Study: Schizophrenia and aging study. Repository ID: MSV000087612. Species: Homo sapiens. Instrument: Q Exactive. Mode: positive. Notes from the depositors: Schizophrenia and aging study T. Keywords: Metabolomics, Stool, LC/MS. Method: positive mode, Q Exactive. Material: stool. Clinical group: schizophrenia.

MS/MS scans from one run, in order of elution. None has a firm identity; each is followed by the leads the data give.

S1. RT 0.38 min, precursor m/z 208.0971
84.960 -- 6
85.028 -- 5 <C4H5O2+>
87.044 -- 9 <C4H7O2+>
99.044 -- 5 <C5H7O2+>
109.076 -- 6
113.060 -- 9 <C6H9O2+ loss of C5H5NO>
124.039 -- 10 <C6H6NO2+ loss of C5H8O>
143.997 -- 5
145.050 -- 14
150.055 -- 7 <C8H8NO2+ loss of C3H6O>
155.034 -- 5
174.985 -- 5
177.055 -- 6 <C10H9O3+ loss of CH5N>
181.097 -- 5
184.970 -- 9
190.086 -- 7 <C11H12NO2+ loss of H2O>
192.066 -- 7 <C10H10NO3+ loss of CH4>
208.097 -- 100 <precursor>
-> Composition C11H14NO3+; not identified further. A better scan would help confirm this. Estimated probability 0.96.

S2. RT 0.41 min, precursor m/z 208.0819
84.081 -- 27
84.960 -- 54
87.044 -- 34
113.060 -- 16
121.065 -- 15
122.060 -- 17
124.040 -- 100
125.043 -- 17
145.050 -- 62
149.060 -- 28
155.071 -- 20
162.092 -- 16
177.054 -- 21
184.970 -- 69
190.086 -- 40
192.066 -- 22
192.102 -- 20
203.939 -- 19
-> Low-mass fragments fit 155.071 C8H11O3+, 145.050 C6H9O4+, 87.044 C4H7O2+.

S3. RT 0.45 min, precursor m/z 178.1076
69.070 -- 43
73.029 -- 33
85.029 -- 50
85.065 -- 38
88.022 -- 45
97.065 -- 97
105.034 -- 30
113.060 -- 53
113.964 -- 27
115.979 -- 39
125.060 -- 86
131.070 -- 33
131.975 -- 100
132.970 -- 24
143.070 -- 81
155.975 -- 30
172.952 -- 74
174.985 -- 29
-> Precursor loses H2O + NH3 to 143.070. Low-mass fragments fit 131.070 C6H11O3+, 85.065 C5H9O+, 73.029 C3H5O2+, 69.070 C5H9+.

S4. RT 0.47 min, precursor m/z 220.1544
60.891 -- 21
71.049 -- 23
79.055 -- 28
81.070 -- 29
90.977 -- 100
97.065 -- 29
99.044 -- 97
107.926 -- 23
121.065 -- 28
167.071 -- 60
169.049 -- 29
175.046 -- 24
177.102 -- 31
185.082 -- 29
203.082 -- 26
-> Ion formula probably C10H22NO4+.

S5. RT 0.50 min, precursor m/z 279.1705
67.054 -- 3 <C5H7+>
70.065 -- 4 <C4H8N+>
80.050 -- 9 <C5H6N+>
81.034 -- 8 <C5H5O+>
84.081 -- 25 <C5H10N+>
86.097 -- 3 <C5H12N+>
88.076 -- 3 <C4H10NO+>
91.887 -- 3
120.081 -- 4 <C8H10N+>
130.086 -- 28 <C6H12NO2+>
149.024 -- 4 <C8H5O3+>
164.930 -- 8
180.894 -- 3
200.128 -- 7 <C10H18NO3+ loss of C5H5N>
217.072 -- 3
262.107 -- 3
267.141 -- 3
279.170 -- 100 <precursor>
-> Ion C15H23N2O3+, likely [M]+ of C15H23N2O3; structure open. Class: Carboxylic acids and derivatives. Estimated probability 0.79.
Chance of each structure for C15H23N2O3 [M]+: 21% CCCC(=O)NC(CCCC[n+]1ccccc1)C(=O)O (in silico); 79% none of these

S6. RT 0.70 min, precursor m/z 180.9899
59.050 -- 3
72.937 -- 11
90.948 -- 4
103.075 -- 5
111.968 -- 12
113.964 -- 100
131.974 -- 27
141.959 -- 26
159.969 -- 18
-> Likely inorganic or metal-containing ion. Estimated probability 0.80.

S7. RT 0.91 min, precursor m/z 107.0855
53.039 -- 5 <C4H5+ loss of C4H6>
65.039 -- 7 <C5H5+ loss of C3H6>
67.055 -- 8 <C5H7+ loss of C3H4>
72.937 -- 9
78.997 -- 9
79.054 -- 100 <C6H7+ loss of C2H4>
80.049 -- 5
80.058 -- 7
81.034 -- 6
86.006 -- 30
88.004 -- 12
91.054 -- 93 <C7H7+ loss of CH4>
92.058 -- 11
95.012 -- 5
95.049 -- 8
97.008 -- 38
105.070 -- 52
107.086 -- 85 <precursor>
-> Composition C8H11+; not identified further. A better scan would help confirm this. Estimated probability 0.97.

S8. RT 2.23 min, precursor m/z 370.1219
84.081 -- 15 <C5H10N+>
89.060 -- 2
145.086 -- 6 <C7H13O3+>
226.032 -- 22 <C13H8NOS+>
227.035 -- 3
236.094 -- 7 <C15H12N2O+•>
237.102 -- 5 <C15H13N2O+>
269.074 -- 58 <C15H13N2OS+>
270.078 -- 10
271.070 -- 2
295.090 -- 8 <C17H15N2OS+ loss of C2H5NO2>
327.201 -- 2
370.122 -- 100 <precursor>
-> Ion C19H20N3O3S+, likely [M+H]+ of C19H19N3O3S; structure open. Class: Benzothiazepines. A better scan would help confirm this. Estimated probability 0.89.
Chance of each structure for C19H19N3O3S [M+H]+: 16% O=C(O)CN1CCN(C2=Nc3ccc(O)cc3Sc3ccccc32)CC1 (in silico); 84% none of these

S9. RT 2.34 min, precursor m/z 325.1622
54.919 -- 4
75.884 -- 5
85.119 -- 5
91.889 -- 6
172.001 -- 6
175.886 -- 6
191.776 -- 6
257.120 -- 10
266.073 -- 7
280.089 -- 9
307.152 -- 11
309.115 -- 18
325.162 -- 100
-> Ion formula probably C15H26NaO6+. A better scan would help confirm this.

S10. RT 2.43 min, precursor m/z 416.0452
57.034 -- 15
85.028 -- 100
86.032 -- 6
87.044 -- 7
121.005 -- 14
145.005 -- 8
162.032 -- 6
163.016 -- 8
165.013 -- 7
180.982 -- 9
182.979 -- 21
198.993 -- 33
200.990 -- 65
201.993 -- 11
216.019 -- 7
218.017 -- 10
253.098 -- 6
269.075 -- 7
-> Low-mass fragments fit 87.044 C4H7O2+, 85.028 C4H5O2+.

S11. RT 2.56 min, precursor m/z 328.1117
56.050 -- 8 <C3H6N+>
71.049 -- 7 <C4H7O+>
102.055 -- 25 <C4H8NO2+>
109.065 -- 11 <C7H9O+>
149.096 -- 9 <C10H13O+>
155.107 -- 7
155.949 -- 7
189.091 -- 11 <C12H13O2+>
208.954 -- 8
221.107 -- 19 <C15H13N2+>
253.079 -- 100 <C15H13N2S+ loss of C2H5NO2>
253.309 -- 8
254.082 -- 21
264.872 -- 8
280.089 -- 10
281.092 -- 10
308.130 -- 8
328.111 -- 85 <precursor>
-> Ion C17H18N3O2S+, likely [M+H]+ of C17H17N3O2S; structure open. A better scan would help confirm this. Estimated probability 0.90.
Chance of each structure for C17H17N3O2S [M+H]+: 10% O=C(O)CNCCN=C1Nc2ccccc2Sc2ccccc21 (in silico); 90% none of these

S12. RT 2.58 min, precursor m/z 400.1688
70.065 -- 4
158.117 -- 8 <C8H16NO2+>
226.032 -- 6 <C13H8NOS+>
237.102 -- 21 <C15H13N2O+>
238.105 -- 5
263.117 -- 4
269.074 -- 100 <C15H13N2OS+>
270.078 -- 12
295.090 -- 14 <C17H15N2OS+>
296.092 -- 4
400.169 -- 30 <precursor>
-> Tentatively 7-Hydroxy Quetiapine, OCCOCCN1CCN(C2=Nc3ccc(O)cc3Sc3ccccc32)CC1 (C21H25N3O3S, [M+H]+). Class: Benzothiazepines. Estimated probability 0.66.
Chance of each structure for C21H25N3O3S [M+H]+: 66% 7-Hydroxy Quetiapine, OCCOCCN1CCN(C2=Nc3ccc(O)cc3Sc3ccccc32)CC1; 6% Quetiapine Sulfoxide, [O-][S+]1c2ccccc2N=C(N2CCN(CCOCCO)CC2)c2ccccc21; 4% OCCOCCN1CCN(C2=Nc3cc(O)ccc3Sc3ccccc32)CC1; 24% none of these

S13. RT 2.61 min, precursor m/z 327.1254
86.060 -- 100 <C4H8NO+>
226.032 -- 23
243.059 -- 44
244.061 -- 5
257.120 -- 13 <C19H15N+•>
269.074 -- 3
275.130 -- 13 <C19H17NO+•>
280.089 -- 24 <C18H15ClN+ loss of CH5NO>
281.092 -- 4
282.085 -- 6
286.100 -- 5 <C17H17ClNO+ loss of C2H3N>
292.088 -- 16 <C19H15ClN+ loss of H2O + NH3>
294.086 -- 4
309.069 -- 5
309.115 -- 15 <C19H18ClN2+ loss of H2O>
310.100 -- 13 <C19H17ClNO+ loss of NH3>
310.116 -- 3
327.125 -- 18 <precursor>
-> Ion C19H20ClN2O+, likely [M+H]+ of C19H19ClN2O; structure open. Class: Benzazepines. A better scan would help confirm this. Estimated probability 0.91.
Chance of each structure for C19H19ClN2O [M+H]+: 10% OC1Cc2cccnc2C(=C2CCNCC2)c2ccc(Cl)cc21; 9% OC1Cc2cc(Cl)ccc2C(=C2CCNCC2)c2ncccc21; 3% [O-][n+]1cccc2c1C(=C1CCNCC1)c1ccc(Cl)cc1CC2; 3% OC1(C2CCNCC2)c2ccc(Cl)cc2C=Cc2cccnc21; 75% none of these

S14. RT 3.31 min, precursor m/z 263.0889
80.948 -- 7
99.080 -- 7 <C6H11O+>
109.101 -- 9 <C8H13+>
125.096 -- 15 <C8H13O+>
128.954 -- 15
135.117 -- 7 <C10H15+>
163.112 -- 9
171.101 -- 10 <C9H15O3+ loss of C3HNaO2>
189.113 -- 25
191.107 -- 15
192.110 -- 6
203.107 -- 9
209.117 -- 8
227.128 -- 31
229.107 -- 15
231.063 -- 84 <C11H12NaO4+ loss of CH4O>
232.066 -- 10
263.089 -- 100 <precursor>
-> Ion formula probably C12H16NaO5+. The call may need more than this one scan. Estimated probability 0.77.

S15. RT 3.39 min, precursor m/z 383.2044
57.034 -- 13 <C3H5O+>
59.050 -- 100 <C3H7O+>
74.097 -- 8
83.049 -- 5 <C5H7O+>
90.977 -- 4
99.044 -- 4 <C5H7O2+>
100.138 -- 4
104.864 -- 4
117.091 -- 28 <C6H13O2+>
121.101 -- 4
123.042 -- 10 <C5H8NaO2+>
169.086 -- 4 <C9H13O3+>
175.133 -- 11 <C9H19O3+>
215.128 -- 5 <C11H19O4+>
245.857 -- 4
253.079 -- 11
335.175 -- 4
383.204 -- 9 <precursor>
-> Ion formula probably C18H32NaO7+. Another ion of the same compound would help confirm this. Estimated probability 0.69.

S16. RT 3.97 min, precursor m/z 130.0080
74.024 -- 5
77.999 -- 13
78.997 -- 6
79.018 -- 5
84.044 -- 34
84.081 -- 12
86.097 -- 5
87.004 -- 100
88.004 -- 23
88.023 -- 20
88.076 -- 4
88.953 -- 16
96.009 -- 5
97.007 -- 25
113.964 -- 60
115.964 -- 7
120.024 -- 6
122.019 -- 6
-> Unknown.

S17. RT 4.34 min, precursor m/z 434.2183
90.977 -- 6
178.078 -- 5
180.081 -- 17 <C13H10N+>
181.084 -- 7
190.065 -- 18 <C14H8N+>
206.084 -- 14 <C14H10N2+•>
207.092 -- 78 <C14H11N2+>
208.095 -- 11
220.935 -- 4
227.128 -- 8
235.098 -- 100 <C14H11N4+>
236.102 -- 15
289.133 -- 25 <C19H17N2O+>
290.138 -- 5
291.149 -- 9 <C19H19N2O+>
292.153 -- 4
306.171 -- 12 <C18H20N5+>
399.238 -- 4
-> Composition C24H28N5O3+; not identified further. Estimated probability 0.95.
Chance of each structure: 30% Valeryl-4-hydroxyvalsartan, CC(O)CCC(=O)N(Cc1ccc(-c2ccccc2-c2nn[nH]n2)cc1)C(C(=O)O)C(C)C as [M+H-H2O]+; 27% C=CCCC(=O)N(Cc1ccc(-c2ccccc2-c2nn[nH]n2)cc1)C(C(=O)O)C(C)C as [M+H]+; 43% none of these

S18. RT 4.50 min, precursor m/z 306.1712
84.081 -- 5 <C5H10N+>
90.977 -- 5
180.081 -- 8 <C13H10N+>
206.084 -- 6
207.092 -- 100 <C14H11N2+ loss of C4H9N3>
208.095 -- 16
235.098 -- 14 <C14H11N4+ loss of C4H9N>
-> Ion C18H20N5+, likely [M+H]+ of C18H19N5; structure open. Estimated probability 0.75.
Chance of each structure for C18H19N5 [M+H]+: 6% C=CCN(C)Cc1ccc(-c2ccccc2-c2nn[nH]n2)cc1 (in silico); 5% CC(C)C=NCc1ccc(-c2ccccc2-c2nn[nH]n2)cc1; 89% none of these

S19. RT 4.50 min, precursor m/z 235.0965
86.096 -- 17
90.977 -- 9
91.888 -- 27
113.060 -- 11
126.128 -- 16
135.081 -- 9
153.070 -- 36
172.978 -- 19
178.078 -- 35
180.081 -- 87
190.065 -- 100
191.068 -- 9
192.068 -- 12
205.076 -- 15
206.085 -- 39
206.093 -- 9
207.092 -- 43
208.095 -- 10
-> Low-mass fragments fit 135.081 C9H11O+, 113.060 C6H9O2+, 86.096 C5H12N+.

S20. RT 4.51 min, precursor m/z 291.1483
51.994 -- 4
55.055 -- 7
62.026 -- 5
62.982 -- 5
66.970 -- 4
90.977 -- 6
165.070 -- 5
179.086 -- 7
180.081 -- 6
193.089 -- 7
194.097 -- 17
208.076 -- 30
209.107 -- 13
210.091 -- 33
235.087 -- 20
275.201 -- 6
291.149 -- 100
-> Precursor loses C4H8 to 235.087. Low-mass fragments fit 55.055 C4H7+. Candidate ion formulas, none certain: C19H19N2O+, score 0.49.

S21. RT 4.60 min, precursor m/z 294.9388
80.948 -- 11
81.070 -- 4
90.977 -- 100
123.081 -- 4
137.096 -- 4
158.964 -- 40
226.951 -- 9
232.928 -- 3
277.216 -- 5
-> Likely inorganic or metal-containing ion. Estimated probability 0.80.

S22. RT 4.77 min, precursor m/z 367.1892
80.948 -- 4
89.060 -- 10 <C4H9O2+>
90.977 -- 11
96.922 -- 4
123.042 -- 5
126.081 -- 4
134.984 -- 9 <C3H4O4P+>
152.995 -- 15 <C3H6O5P+>
162.979 -- 20 <C4H4O5P+>
164.921 -- 6
180.990 -- 100 <C4H6O6P+>
181.993 -- 5
185.117 -- 4 <C10H17O3+>
186.912 -- 6
199.000 -- 7 <C4H8O7P+>
237.052 -- 8 <C8H14O6P+>
254.900 -- 5
259.324 -- 4
-> Ion C16H32O7P+, likely [M+H]+ of C16H31O7P; structure open. Class: Organic phosphonic acids and derivatives. Estimated probability 0.89.
Chance of each structure for C16H31O7P [M+H]+: 7% CCCCOC(=O)CC(C(=O)O)P(=O)(OCCCC)OCCCC (in silico); 5% CCCCOC(=O)CC(C(=O)OCCCC)P(=O)(OCC)OCC (in silico); 88% none of these

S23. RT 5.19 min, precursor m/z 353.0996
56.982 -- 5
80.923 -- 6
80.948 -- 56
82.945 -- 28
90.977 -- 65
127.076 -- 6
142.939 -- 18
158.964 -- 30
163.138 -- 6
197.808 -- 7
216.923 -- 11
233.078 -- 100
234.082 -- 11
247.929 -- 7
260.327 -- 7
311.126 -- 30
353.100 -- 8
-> Ion C18H18NaO6+, likely [M+Na]+ of C18H18O6; structure open. Some main peaks are unassigned, so the spectrum may be mixed.

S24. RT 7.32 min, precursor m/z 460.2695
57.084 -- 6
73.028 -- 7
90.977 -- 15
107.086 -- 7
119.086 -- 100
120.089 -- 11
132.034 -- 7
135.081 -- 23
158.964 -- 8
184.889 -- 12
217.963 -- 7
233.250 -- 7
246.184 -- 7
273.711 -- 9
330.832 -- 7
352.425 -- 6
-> Low-mass fragments fit 135.081 C9H11O+, 119.086 C9H11+, 107.086 C8H11+, 73.028 C3H5O2+. Candidate ion formulas, none certain: C26H38NO6+, score 0.12.

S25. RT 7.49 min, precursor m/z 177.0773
68.050 -- 10 <C4H6N+>
82.053 -- 24
86.024 -- 9
94.053 -- 21 <C5H6N2+•>
95.060 -- 43 <C5H7N2+ loss of C3H2N2O>
96.055 -- 9 <C4H6N3+ loss of C4H3NO>
97.076 -- 12
109.076 -- 8 <C6H9N2+ loss of C2N2O>
110.071 -- 11 <C5H8N3+ loss of C3HNO>
120.056 -- 11 <C6H6N3+ loss of C2H3NO>
122.071 -- 19 <C6H8N3+ loss of C2HNO>
134.071 -- 38 <C7H8N3+ loss of HNCO>
135.067 -- 18 <C6H7N4+ loss of C2H2O>
135.079 -- 81 <C7H9N3+•>
136.087 -- 42
137.082 -- 100
161.082 -- 24
175.098 -- 9
-> Ion formula probably C8H9N4O+. Estimated probability 0.85.

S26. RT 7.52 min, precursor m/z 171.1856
59.061 -- 6 <C2H7N2+>
70.065 -- 4 <C4H8N+>
72.045 -- 5
72.081 -- 9 <C4H10N+ loss of C6H13N>
85.076 -- 6 <C4H9N2+ loss of C6H14>
89.071 -- 8
91.029 -- 14
100.112 -- 100 <C6H14N+ loss of C4H9N>
101.115 -- 6
111.092 -- 7
112.087 -- 6
113.107 -- 19 <C6H13N2+ loss of C4H10>
126.103 -- 11
128.144 -- 15 <C8H18N+ loss of C2H5N>
132.056 -- 24
146.072 -- 5
150.066 -- 5
154.134 -- 12
-> Ion C10H23N2+, likely [M+H]+ of C10H22N2; structure open. Estimated probability 0.78.
